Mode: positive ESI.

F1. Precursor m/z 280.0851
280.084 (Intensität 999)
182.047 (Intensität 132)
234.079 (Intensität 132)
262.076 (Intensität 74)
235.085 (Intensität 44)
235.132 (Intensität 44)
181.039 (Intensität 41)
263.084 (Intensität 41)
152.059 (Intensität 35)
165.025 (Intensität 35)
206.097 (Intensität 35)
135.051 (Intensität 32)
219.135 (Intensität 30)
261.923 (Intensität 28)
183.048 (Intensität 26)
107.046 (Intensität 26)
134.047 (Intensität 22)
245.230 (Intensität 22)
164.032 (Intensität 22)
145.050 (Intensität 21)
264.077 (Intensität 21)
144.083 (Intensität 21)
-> Best ion formula, uncertain: C11H14N5O2S+. Estimated probability 0.58. Elutes at 180 s.
Possible structures for C11H13N5O2S [M+H]+ (probability): CSc1nc(NCC=C(C)C(=O)O)c2[nH]cnc2n1 (in silico): 11%; not listed: 89%
Peak formulas, by exact mass: 280.084: precursor; 262.076: C11H12N5OS+; 234.079: C10H12N5S+; 145.050: C7H5N4+

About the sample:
Species: Mus musculus
MS platform: maXis
Study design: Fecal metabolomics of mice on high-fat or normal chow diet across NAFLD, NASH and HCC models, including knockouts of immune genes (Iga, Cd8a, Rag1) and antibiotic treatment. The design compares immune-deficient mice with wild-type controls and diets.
This injection: antibiotics: none; genotype: Iga knockout; time: 5 months; strain: FVB; method: reverse phase C18, ESI positive, maXis Impact HD; treatment: high-fat diet; material: feces; extract: ethanol-water (9:1); health: FVB, NASH driven HCC, no IgA
Data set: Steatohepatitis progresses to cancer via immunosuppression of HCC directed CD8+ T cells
